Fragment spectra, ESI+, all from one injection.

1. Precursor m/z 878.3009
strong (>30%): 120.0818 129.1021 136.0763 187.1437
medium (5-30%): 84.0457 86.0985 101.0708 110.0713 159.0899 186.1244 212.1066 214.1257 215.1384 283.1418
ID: Low-mass fragments fit 120.0818 C8H10N+, 101.0708 C4H9N2O+, 84.0457 C4H6NO+. No confident formula. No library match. Retention time: 290 s.

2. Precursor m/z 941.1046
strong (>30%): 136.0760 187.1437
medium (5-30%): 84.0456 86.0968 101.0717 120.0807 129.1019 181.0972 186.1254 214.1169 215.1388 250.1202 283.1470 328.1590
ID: Low-mass fragments fit 101.0717 C4H9N2O+, 86.0968 C5H12N+, 84.0456 C4H6NO+. No confident formula. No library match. Retention time: 293 s.

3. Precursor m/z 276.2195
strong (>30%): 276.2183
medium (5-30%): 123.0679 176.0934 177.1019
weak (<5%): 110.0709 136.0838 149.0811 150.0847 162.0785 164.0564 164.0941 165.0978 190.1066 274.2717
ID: Tentatively Ametoctradin, CCCCCCCCc1c(CC)nc2ncnn2c1N (C15H25N5, [M+H]+). Class: Diazines. Retention time: 340 s.
Chance of each structure for C15H25N5 [M+H]+: Ametoctradin, CCCCCCCCc1c(CC)nc2ncnn2c1N 0.56; CCCCCCCCc1c(C)nc2nc(C)nn2c1N 0.03; not listed 0.41
Assigned peaks: m/z 110.0709 C5H8N3+; m/z 123.0679 C5H7N4+; m/z 162.0785 C7H8N5+; m/z 164.0941 C7H10N5+; m/z 176.0934 C8H10N5+; m/z 276.2183 C15H26N5+ (precursor)

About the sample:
Species: Homo sapiens
Mass spectrometer: maXis
Preparation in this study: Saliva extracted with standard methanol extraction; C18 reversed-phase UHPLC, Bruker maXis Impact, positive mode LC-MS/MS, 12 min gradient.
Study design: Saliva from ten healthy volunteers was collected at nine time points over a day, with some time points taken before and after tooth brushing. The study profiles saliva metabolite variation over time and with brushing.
Time: time point 4
Material: saliva
Extract: methanol
Dataset: SEED - Saliva Metabolomics
MassIVE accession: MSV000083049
